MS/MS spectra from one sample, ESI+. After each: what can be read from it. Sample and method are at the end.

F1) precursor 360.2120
70.0659, 175 C4H8N+ | 84.0449, 225 C4H6NO+ | 84.0814, 229 C5H10N+ | 86.0966, 1000 C5H12N+ | 102.0552, 153 C4H8NO2+ | 110.0725, 262 C5H8N3+ |
120.0810, 152 C8H10N+ | 129.1031, 277 C6H13N2O+ | 130.0891, 188 | 136.0772, 254 C8H10NO+ | 147.1133, 218 C6H15N2O2+ | 181.0964, 198 |
182.1194, 122 C10H16NO2+ | 199.1805, 138 | 200.1296, 425 C10H18NO3+ | 203.1054, 125 | 209.0944, 141 | 229.1561, 124 C11H21N2O3+
Annotation?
Likely formula C16H29N3O6 ([M+H]+, ion C16H30N3O6+). This scan alone may not settle the call. Estimated probability 0.80. Retention time: 163 s.
Possible structures for C16H29N3O6 [M+H]+ (probability): Leu-Val-Glu, CC(C)CC(N)C(=O)NC(C(=O)NC(CCC(=O)O)C(=O)O)C(C)C: 6% | Ile-Val-Glu, CCC(C)C(N)C(=O)NC(C(=O)NC(CCC(=O)O)C(=O)O)C(C)C: 5% | other: 89%

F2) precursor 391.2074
84.0804, 65 C5H10N+ | 86.0965, 188 C5H12N+ | 110.0715, 64 | 116.0713, 74 C5H10NO2+ | 129.1017, 80 | 150.0925, 81 C9H12NO+ |
164.1069, 89 | 172.1147, 74 | 182.1180, 71 C10H16NO2+ | 198.1138, 67 C10H16NO3+ | 212.1292, 153 C11H18NO3+ | 216.1231, 145 C10H18NO4+ |
217.1372, 79 | 230.1400, 1000 C11H20NO4+ | 231.1428, 74 | 307.1642, 185 | 309.1830, 135 C16H25N2O4+ | 355.1872, 244 C17H27N2O6+
Identity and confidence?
Tentative composition C17H31N2O8+. This scan alone may not settle the call. Estimated probability 0.69. Retention time: 163 s.
Possible structures for C17H30N2O8 [M+H]+ (probability): CC(C)CC(NCC(=O)C(O)C(O)C(O)CO)C(=O)N1CCCC1C(=O)O (in silico): 11% | other: 89%

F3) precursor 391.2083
84.0807, 146 C5H10N+ | 86.0969, 165 C5H12N+ | 110.0715, 88 | 116.0714, 149 C5H10NO2+ | 120.0814, 114 C8H10N+ | 129.1030, 146 C6H13N2O+ |
136.0760, 93 C8H10NO+ | 150.0927, 198 C9H12NO+ | 164.1099, 143 | 172.1160, 110 | 212.1294, 132 C11H18NO3+ | 216.1245, 243 C10H18NO4+ |
230.1392, 1000 C11H20NO4+ | 231.1423, 116 | 307.1673, 307 C16H23N2O4+ | 309.1850, 284 | 355.1877, 291 C17H27N2O6+ | 373.1956, 98
Identity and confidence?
Likely formula C17H30N2O8 ([M+H]+, ion C17H31N2O8+). This scan alone may not settle the call. Estimated probability 0.79. Retention time: 165 s.
Possible structures for C17H30N2O8 [M+H]+ (probability): CC(C)CC(NCC(=O)C(O)C(O)C(O)CO)C(=O)N1CCCC1C(=O)O (in silico): 14% | other: 86%

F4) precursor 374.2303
70.0665, 55 C4H8N+ | 72.0808, 45 C4H10N+ | 84.0453, 66 C4H6NO+ | 84.0806, 83 C5H10N+ | 86.0970, 1000 C5H12N+ | 87.1005, 94 |
102.0555, 49 C4H8NO2+ | 110.0716, 72 C5H8N3+ | 129.1031, 90 C6H13N2O+ | 130.0510, 159 C5H8NO3+ | 136.0768, 76 C8H10NO+ | 147.0763, 165 |
147.1126, 48 | 148.0619, 137 C5H10NO4+ | 159.0943, 42 | 199.1822, 312 C11H23N2O+ | 227.1769, 49 C12H23N2O2+ | 261.1450, 146 C11H21N2O5+
Best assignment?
Tentatively Leu-Ile-Glu, CCC(C)C(NC(=O)C(N)CC(C)C)C(=O)NC(CCC(=O)O)C(=O)O or a related isomer (C17H31N3O6, [M+H]+). Estimated probability 0.51. Retention time: 166 s.

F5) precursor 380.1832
72.0802, 130 C4H10N+ | 84.0457, 128 C4H6NO+ | 84.0815, 141 C5H10N+ | 86.0965, 178 C5H12N+ | 102.0552, 124 C4H8NO2+ | 110.0715, 498 C5H8N3+ |
120.0818, 1000 C8H10N+ | 130.0867, 111 C6H12NO2+ | 136.0757, 467 C8H10NO+ | 156.0789, 166 | 166.0874, 208 C9H12NO2+ | 171.0776, 157 C7H11N2O3+ |
173.1290, 108 C8H17N2O2+ | 175.1201, 108 | 178.1346, 107 C10H16N3+ | 189.0876, 124 C7H13N2O4+ | 223.1583, 162 C13H21NO2+• | 237.1254, 113 C12H17N2O3+
What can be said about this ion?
Likely formula C18H25N3O6 ([M+H]+, ion C18H26N3O6+). Estimated probability 0.76. Retention time: 169 s.
Possible structures for C18H25N3O6 [M+H]+ (probability): Val-Phe-Asp, CC(C)C(N)C(=O)NC(Cc1ccccc1)C(=O)NC(CC(=O)O)C(=O)O: 14% | other: 86%

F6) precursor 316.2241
70.0642, 74 | 84.0809, 115 C5H10N+ | 86.0970, 1000 C5H12N+ | 110.0722, 76 C5H8N3+ | 116.0722, 112 C5H10NO2+ | 120.0806, 119 C8H10N+ |
129.1030, 132 C6H13N2O+ | 130.0885, 70 | 136.0749, 74 | 147.1154, 69 | 162.0532, 55 | 173.1289, 123 C8H17N2O2+ |
175.1185, 146 | 185.0837, 55 | 199.1812, 172 C11H23N2O+ | 203.1398, 76 C9H19N2O3+ | 272.1680, 72 | 285.1393, 58
Identity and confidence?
Likely formula C15H29N3O4 ([M+H]+, ion C15H30N3O4+). This scan alone may not settle the call. Estimated probability 0.80. Retention time: 170 s.

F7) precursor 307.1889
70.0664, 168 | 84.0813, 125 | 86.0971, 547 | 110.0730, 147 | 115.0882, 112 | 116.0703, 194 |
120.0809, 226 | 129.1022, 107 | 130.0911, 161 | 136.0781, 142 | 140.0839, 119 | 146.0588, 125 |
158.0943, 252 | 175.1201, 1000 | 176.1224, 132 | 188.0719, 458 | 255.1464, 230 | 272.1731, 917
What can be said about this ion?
Fragments with one fitting formula: 120.0809 C8H10N+, 116.0703 C5H10NO2+, 115.0882 C5H11N2O+, 86.0971 C5H12N+, 84.0813 C5H10N+, 70.0664 C4H8N+. No confident formula. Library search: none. Retention time: 171 s.

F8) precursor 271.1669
84.0808, 38 C5H10N+ | 86.0974, 38 C5H12N+ | 98.0957, 46 | 101.0598, 52 C5H9O2+ | 108.0809, 55 C7H10N+ | 110.0732, 49 |
120.0816, 87 C8H10N+ | 134.0966, 217 C9H12N+ | 136.0760, 299 C8H10NO+ | 152.0702, 37 | 154.0863, 148 C8H12NO2+ | 156.0761, 43 |
171.1130, 69 C8H15N2O2+ | 175.1204, 35 | 178.0867, 235 C10H12NO2+ | 205.0985, 48 C11H13N2O2+ | 253.1548, 39 C13H21N2O3+ | 271.1667, 1000 C13H23N2O4+ (precursor)
Which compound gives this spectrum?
Tentative composition C13H23N2O4+. Estimated probability 0.69. Retention time: 174 s.

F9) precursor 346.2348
72.0815, 349 C4H10N+ | 84.0446, 92 C4H6NO+ | 84.0811, 125 C5H10N+ | 86.0973, 1000 C5H12N+ | 102.0546, 103 C4H8NO2+ | 104.0545, 79 |
110.0728, 120 C5H8N3+ | 120.0814, 152 C8H10N+ | 129.1014, 177 | 130.0874, 153 C6H12NO2+ | 136.0777, 183 | 141.1036, 80 C7H13N2O+ |
147.1140, 105 C6H15N2O2+ | 150.0603, 153 | 156.0785, 90 C6H10N3O2+ | 159.0917, 93 C10H11N2+ | 171.1505, 225 C9H19N2O+ | 199.1822, 338 C11H23N2O+
Identity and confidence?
Likely formula C16H31N3O5 ([M+H]+, ion C16H32N3O5+). Estimated probability 0.75. Retention time: 175 s.

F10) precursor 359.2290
72.0815, 261 C4H10N+ | 84.0452, 264 C4H6NO+ | 86.0970, 441 C5H12N+ | 110.0705, 229 | 120.0807, 173 C8H10N+ | 129.0648, 227 |
129.1040, 250 C6H13N2O+ | 136.0765, 289 C8H10NO+ | 138.0912, 472 | 147.1131, 182 C6H15N2O2+ | 155.1187, 417 C8H15N2O+ | 159.0911, 189 |
182.1301, 1000 C9H16N3O+ | 183.1134, 907 C9H15N2O2+ | 196.1458, 184 C10H18N3O+ | 197.1317, 287 | 200.1409, 414 C9H18N3O2+ | 201.1235, 180 C9H17N2O3+
Annotation?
Tentatively Gln-Val-Leu, CC(C)CC(NC(=O)C(NC(=O)C(N)CCC(N)=O)C(C)C)C(=O)O or a related isomer (C16H30N4O5, [M+H]+). Estimated probability 0.51. Retention time: 180 s.
Possible structures for C16H30N4O5 [M+H]+ (probability): Gln-Val-Leu, CC(C)CC(NC(=O)C(NC(=O)C(N)CCC(N)=O)C(C)C)C(=O)O: 28% | Gln-Val-Ile, CCC(C)C(NC(=O)C(NC(=O)C(N)CCC(N)=O)C(C)C)C(=O)O: 8% | other: 64%

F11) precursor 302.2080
72.0815, 269 C4H10N+ | 84.0456, 101 C4H6NO+ | 84.0814, 255 C5H10N+ | 86.0964, 1000 C5H12N+ | 87.1000, 100 | 102.0552, 95 C4H8NO2+ |
110.0713, 208 C5H8N3+ | 116.0719, 104 C5H10NO2+ | 120.0810, 276 C8H10N+ | 129.1022, 195 C6H13N2O+ | 130.0868, 203 C6H12NO2+ | 141.1036, 107 C7H13N2O+ |
143.1183, 363 C7H15N2O+ | 147.1136, 261 C6H15N2O2+ | 156.0790, 113 | 157.1340, 583 C8H17N2O+ | 195.0929, 167 | 285.1231, 95
What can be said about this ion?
Likely formula C14H27N3O4 ([M+H]+, ion C14H28N3O4+). This scan alone may not settle the call. Estimated probability 0.92. Retention time: 181 s.
Possible structures for C14H27N3O4 [M+H]+ (probability): Ala-Leu-Val, CC(C)CC(NC(=O)C(C)N)C(=O)NC(C(=O)O)C(C)C: 11% | Ala-Ile-Val, CCC(C)C(NC(=O)C(C)N)C(=O)NC(C(=O)O)C(C)C: 10% | Leu-Ala-Val, CC(C)CC(N)C(=O)NC(C)C(=O)NC(C(=O)O)C(C)C: 3% | other: 76%

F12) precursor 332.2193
70.0655, 139 C4H8N+ | 72.0813, 103 C4H10N+ | 74.0600, 93 C3H8NO+ | 84.0456, 70 C4H6NO+ | 86.0966, 333 C5H12N+ | 101.0715, 122 C4H9N2O+ |
102.0549, 76 C4H8NO2+ | 110.0711, 96 C5H8N3+ | 120.0810, 208 C8H10N+ | 121.0848, 106 | 128.1084, 190 C7H14NO+ | 129.1031, 114 C6H13N2O+ |
132.0451, 115 C8H6NO+ | 136.0774, 77 C8H10NO+ | 150.0588, 118 | 173.1301, 1000 C8H17N2O2+ | 187.1454, 131 C9H19N2O2+ | 201.1233, 84
What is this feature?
Likely formula C15H29N3O5 ([M+H]+, ion C15H30N3O5+). Estimated probability 0.95. Retention time: 182 s.
Possible structures for C15H29N3O5 [M+H]+ (probability): Thr-Val-Ile, CCC(C)C(NC(=O)C(NC(=O)C(N)C(C)O)C(C)C)C(=O)O: 19% | Thr-Val-Leu, CC(C)CC(NC(=O)C(NC(=O)C(N)C(C)O)C(C)C)C(=O)O: 17% | other: 64%

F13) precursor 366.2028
70.0657, 174 C4H8N+ | 84.0803, 224 C5H10N+ | 86.0976, 662 C5H12N+ | 110.0688, 152 | 120.0813, 1000 C8H10N+ | 129.1032, 201 C6H13N2O+ |
136.0752, 398 | 143.1206, 132 | 147.0940, 152 | 147.1148, 153 C6H15N2O2+ | 157.1349, 243 C8H17N2O+ | 159.0787, 120 |
175.1192, 173 | 187.1447, 255 C9H19N2O2+ | 201.1253, 124 C9H17N2O3+ | 281.1485, 193 | 330.1178, 118 | 347.1626, 133
Identity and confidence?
Likely formula C18H27N3O5 ([M+H]+, ion C18H28N3O5+). Estimated probability 0.93. Retention time: 183 s.
Possible structures for C18H27N3O5 [M+H]+ (probability): Leu-Phe-Ser, CC(C)CC(N)C(=O)NC(Cc1ccccc1)C(=O)NC(CO)C(=O)O: 15% | Leu-Ser-Phe, CC(C)CC(N)C(=O)NC(CO)C(=O)NC(Cc1ccccc1)C(=O)O: 4% | other: 81%

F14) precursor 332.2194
70.0659, 102 C4H8N+ | 72.0818, 147 C4H10N+ | 84.0798, 239 | 86.0975, 657 C5H12N+ | 101.0715, 142 C4H9N2O+ | 110.0704, 151 |
120.0805, 549 C8H10N+ | 128.1076, 244 C7H14NO+ | 129.1041, 210 | 130.0876, 167 C6H12NO2+ | 136.0769, 148 C8H10NO+ | 150.0590, 198 |
157.1352, 446 C8H17N2O+ | 169.0989, 108 C8H13N2O2+ | 170.0595, 109 C8H10O4+• | 173.1289, 1000 C8H17N2O2+ | 187.1460, 158 C9H19N2O2+ | 215.1396, 101 C10H19N2O3+
What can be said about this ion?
Likely formula C15H29N3O5 ([M+H]+, ion C15H30N3O5+). Estimated probability 0.96. Retention time: 184 s.
Possible structures for C15H29N3O5 [M+H]+ (probability): Thr-Val-Ile, CCC(C)C(NC(=O)C(NC(=O)C(N)C(C)O)C(C)C)C(=O)O: 30% | Thr-Val-Leu, CC(C)CC(NC(=O)C(NC(=O)C(N)C(C)O)C(C)C)C(=O)O: 11% | other: 59%

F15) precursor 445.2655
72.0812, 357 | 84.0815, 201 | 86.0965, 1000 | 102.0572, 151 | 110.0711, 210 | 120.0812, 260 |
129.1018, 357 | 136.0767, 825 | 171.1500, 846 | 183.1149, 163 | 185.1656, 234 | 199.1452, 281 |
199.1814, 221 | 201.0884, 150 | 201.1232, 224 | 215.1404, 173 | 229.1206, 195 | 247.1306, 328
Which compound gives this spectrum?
Fragments with one fitting formula: 120.0812 C8H10N+, 86.0965 C5H12N+, 84.0815 C5H10N+, 72.0812 C4H10N+. No confident formula. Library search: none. Retention time: 185 s.

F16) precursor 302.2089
72.0813, 342 C4H10N+ | 86.0975, 259 C5H12N+ | 110.0710, 118 C5H8N3+ | 120.0811, 122 C8H10N+ | 129.1036, 114 C6H13N2O+ | 130.0656, 179 C9H8N+ |
132.0814, 352 C9H10N+ | 132.1026, 291 C6H14NO2+ | 142.0665, 80 C10H8N+ | 143.1180, 198 C7H15N2O+ | 144.0818, 319 C10H10N+ | 146.0607, 252 C9H8NO+ |
147.1122, 76 | 157.1339, 106 C8H17N2O+ | 159.0918, 1000 C10H11N2+ | 170.0609, 193 | 188.0710, 701 | 203.1408, 152 C9H19N2O3+
Annotation?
Tentative composition C14H28N3O4+. Estimated probability 0.69. Retention time: 187 s.

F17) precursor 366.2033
84.0439, 127 C4H6NO+ | 84.0810, 208 C5H10N+ | 86.0967, 1000 C5H12N+ | 110.0723, 201 C5H8N3+ | 120.0813, 468 C8H10N+ | 129.1028, 353 C6H13N2O+ |
130.0854, 197 | 136.0762, 363 C8H10NO+ | 141.1028, 102 C7H13N2O+ | 143.1189, 306 C7H15N2O+ | 147.1142, 228 C6H15N2O2+ | 157.1346, 447 C8H17N2O+ |
171.1135, 116 C8H15N2O2+ | 182.0810, 122 | 186.1270, 101 | 204.1339, 289 | 263.1401, 148 C14H19N2O3+ | 317.2186, 122
Which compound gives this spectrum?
Tentatively Ala-Leu-Tyr, CC(C)CC(NC(=O)C(C)N)C(=O)NC(Cc1ccc(O)cc1)C(=O)O or a related isomer (C18H27N3O5, [M+H]+). Estimated probability 0.51. Retention time: 188 s.
Possible structures for C18H27N3O5 [M+H]+ (probability): Ala-Leu-Tyr, CC(C)CC(NC(=O)C(C)N)C(=O)NC(Cc1ccc(O)cc1)C(=O)O: 6% | Leu-Ala-Tyr, CC(C)CC(N)C(=O)NC(C)C(=O)NC(Cc1ccc(O)cc1)C(=O)O: 6% | Ile-Ala-Tyr, CCC(C)C(N)C(=O)NC(C)C(=O)NC(Cc1ccc(O)cc1)C(=O)O: 5% | Ala-Ile-Tyr, CCC(C)C(NC(=O)C(C)N)C(=O)NC(Cc1ccc(O)cc1)C(=O)O: 4% | other: 79%

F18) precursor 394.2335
70.0657, 77 C4H8N+ | 72.0810, 242 C4H10N+ | 84.0808, 87 C5H10N+ | 86.0966, 1000 C5H12N+ | 110.0724, 80 C5H8N3+ | 116.0725, 82 |
120.0814, 740 C8H10N+ | 129.1027, 129 C6H13N2O+ | 136.0765, 604 C8H10NO+ | 150.0606, 85 | 159.0928, 147 C10H11N2+ | 165.0559, 106 C9H9O3+ |
182.0830, 191 C9H12NO3+ | 185.1655, 603 C10H21N2O+ | 213.1622, 81 C11H21N2O2+ | 233.1660, 91 C14H21N2O+ | 279.1327, 192 | 281.1500, 94 C14H21N2O4+
Annotation?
Tentatively Leu-Val-Tyr, CC(C)CC(N)C(=O)NC(C(=O)NC(Cc1ccc(O)cc1)C(=O)O)C(C)C or a related isomer (C20H31N3O5, [M+H]+). Estimated probability 0.51. Retention time: 189 s.

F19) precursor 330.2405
70.0659, 150 C4H8N+ | 72.0810, 346 C4H10N+ | 84.0809, 82 C5H10N+ | 86.0966, 1000 C5H12N+ | 110.0703, 122 | 112.0891, 58 |
118.0852, 67 | 120.0804, 181 | 124.0878, 81 C6H10N3+ | 130.0864, 113 C6H12NO2+ | 136.0763, 234 C8H10NO+ | 165.1147, 58 |
169.1344, 217 C9H17N2O+ | 175.1185, 56 | 185.1660, 584 C10H21N2O+ | 213.1611, 98 C11H21N2O2+ | 217.1550, 118 C10H21N2O3+ | 231.1727, 213 C11H23N2O3+
Best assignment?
Likely formula C16H31N3O4 ([M+H]+, ion C16H32N3O4+). Estimated probability 0.94. Retention time: 194 s.
Possible structures for C16H31N3O4 [M+H]+ (probability): Leu-Val-Val, CC(C)CC(N)C(=O)NC(C(=O)NC(C(=O)O)C(C)C)C(C)C: 11% | Ile-Val-Val, CCC(C)C(N)C(=O)NC(C(=O)NC(C(=O)O)C(C)C)C(C)C: 5% | Val-Ile-Val, CCC(C)C(NC(=O)C(N)C(C)C)C(=O)NC(C(=O)O)C(C)C: 5% | Val-Leu-Val, CC(C)CC(NC(=O)C(N)C(C)C)C(=O)NC(C(=O)O)C(C)C: 3% | other: 76%

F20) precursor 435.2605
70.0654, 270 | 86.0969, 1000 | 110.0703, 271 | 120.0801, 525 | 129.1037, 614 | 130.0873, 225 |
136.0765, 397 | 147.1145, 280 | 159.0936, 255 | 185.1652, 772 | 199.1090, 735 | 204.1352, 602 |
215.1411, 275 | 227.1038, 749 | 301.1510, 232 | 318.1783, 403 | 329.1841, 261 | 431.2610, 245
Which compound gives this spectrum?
Fragments with one fitting formula: 129.1037 C6H13N2O+, 86.0969 C5H12N+, 70.0654 C4H8N+. No confident formula. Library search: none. Retention time: 195 s.

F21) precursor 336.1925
70.0654, 64 C4H8N+ | 72.0814, 451 C4H10N+ | 86.0966, 178 C5H12N+ | 103.0538, 102 C8H7+ | 110.0729, 157 C5H8N3+ | 120.0810, 817 C8H10N+ |
121.0841, 110 | 129.1012, 130 | 130.0645, 104 | 132.0816, 191 C9H10N+ | 136.0770, 112 C8H10NO+ | 143.1192, 1000 C7H15N2O+ |
144.0795, 68 | 149.0596, 71 | 159.0930, 406 C10H11N2+ | 166.0878, 344 C9H12NO2+ | 170.0618, 176 C11H8NO+ | 171.1161, 107
Identity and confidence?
Tentatively Ala-Val-Phe, CC(N)C(=O)NC(C(=O)NC(Cc1ccccc1)C(=O)O)C(C)C or a related isomer (C17H25N3O4, [M+H]+). Estimated probability 0.52. Retention time: 197 s.
Possible structures for C17H25N3O4 [M+H]+ (probability): Gly-Leu-Phe, CC(C)CC(NC(=O)CN)C(=O)NC(Cc1ccccc1)C(=O)O: 14% | Ala-Val-Phe, CC(N)C(=O)NC(C(=O)NC(Cc1ccccc1)C(=O)O)C(C)C: 6% | Val-Ala-Phe, CC(NC(=O)C(N)C(C)C)C(=O)NC(Cc1ccccc1)C(=O)O: 6% | Leu-Gly-Phe, CC(C)CC(N)C(=O)NCC(=O)NC(Cc1ccccc1)C(=O)O: 3% | other: 71%

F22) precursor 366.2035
72.0813, 146 C4H10N+ | 84.0803, 137 C5H10N+ | 86.0963, 309 C5H12N+ | 110.0711, 181 C5H8N3+ | 120.0811, 771 C8H10N+ | 128.1078, 181 C7H14NO+ |
129.1035, 195 C6H13N2O+ | 130.0852, 143 | 132.0820, 163 C9H10N+ | 136.0763, 1000 C8H10NO+ | 159.0919, 218 C10H11N2+ | 166.0868, 501 C9H12NO2+ |
173.1296, 480 C8H17N2O2+ | 175.1206, 226 | 188.0714, 240 C11H10NO2+ | 201.1234, 230 C9H17N2O3+ | 221.1313, 182 C12H17N2O2+ | 267.1350, 201 C13H19N2O4+
Annotation?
Likely formula C18H27N3O5 ([M+H]+, ion C18H28N3O5+). Estimated probability 0.93. Retention time: 197 s.
Possible structures for C18H27N3O5 [M+H]+ (probability): Val-Thr-Phe, CC(C)C(N)C(=O)NC(C(=O)NC(Cc1ccccc1)C(=O)O)C(C)O: 11% | Thr-Val-Phe, CC(C)C(NC(=O)C(N)C(C)O)C(=O)NC(Cc1ccccc1)C(=O)O: 7% | other: 82%

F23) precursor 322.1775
72.0795, 232 | 84.0426, 54 | 84.0823, 54 C5H10N+ | 86.0969, 150 C5H12N+ | 103.0519, 64 C3H7N2O2+ | 110.0712, 194 C5H8N3+ |
120.0814, 1000 C8H10N+ | 121.0833, 61 | 129.1034, 714 C6H13N2O+ | 130.0877, 106 C6H12NO2+ | 136.0774, 125 C8H10NO+ | 147.1105, 61 |
149.0658, 52 | 157.0998, 95 | 166.0889, 155 | 170.0576, 55 C6H8N3O3+ | 212.1162, 70 | 320.1866, 85
Which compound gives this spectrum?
Likely formula C16H23N3O4 ([M+H]+, ion C16H24N3O4+). Estimated probability 0.83. Retention time: 198 s.

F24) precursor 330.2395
70.0666, 46 C4H8N+ | 72.0811, 1000 C4H10N+ | 73.0844, 35 | 84.0805, 38 | 86.0964, 169 C5H12N+ | 110.0722, 49 C5H8N3+ |
120.0810, 59 C8H10N+ | 123.0456, 24 | 129.1028, 32 | 132.0799, 28 | 132.1020, 90 C6H14NO2+ | 136.0754, 34 |
171.1503, 864 C9H19N2O+ | 172.1535, 83 | 173.1293, 52 C8H17N2O2+ | 185.1670, 52 C10H21N2O+ | 199.1444, 112 C10H19N2O2+ | 231.1704, 135 C11H23N2O3+
Best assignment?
Likely formula C16H31N3O4 ([M+H]+, ion C16H32N3O4+). Estimated probability 0.96. Retention time: 199 s.
Possible structures for C16H31N3O4 [M+H]+ (probability): Val-Val-Leu, CC(C)CC(NC(=O)C(NC(=O)C(N)C(C)C)C(C)C)C(=O)O: 29% | Val-Val-Ile, CCC(C)C(NC(=O)C(NC(=O)C(N)C(C)C)C(C)C)C(=O)O: 18% | other: 53%

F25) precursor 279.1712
69.0700, 76 C5H9+ | 86.0965, 1000 C5H12N+ | 87.0999, 75 | 92.0497, 254 C6H6N+ | 107.0515, 58 | 108.0447, 411 C6H6NO+ |
120.0594, 62 | 120.0809, 677 C8H10N+ | 121.0652, 54 C8H9O+ | 122.0687, 63 | 124.0876, 786 | 136.0776, 56 C8H10NO+ |
156.0131, 297 | 166.0860, 138 | 186.0346, 79 | 204.0443, 381 | 211.0510, 61 | 213.1169, 87
What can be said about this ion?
Tentatively H-Ile-Phe, CCC(C)C(N)C(=O)NC(Cc1ccccc1)C(=O)O or a related isomer (C15H22N2O3, [M+H]+). Estimated probability 0.56. Retention time: 200 s.
Possible structures for C15H22N2O3 [M+H]+ (probability): H-Ile-Phe, CCC(C)C(N)C(=O)NC(Cc1ccccc1)C(=O)O: 26% | H-Leu-Phe-OH, CC(C)CC(N)C(=O)NC(Cc1ccccc1)C(=O)O: 7% | other: 67%

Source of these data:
Organism: Mus musculus
Acquired on: maXis
Preparation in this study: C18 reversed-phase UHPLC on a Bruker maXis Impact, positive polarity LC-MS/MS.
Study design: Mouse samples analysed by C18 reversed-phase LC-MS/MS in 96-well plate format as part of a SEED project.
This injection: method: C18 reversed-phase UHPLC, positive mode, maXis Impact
Title: SEED - select analysis files
Tags: SEED
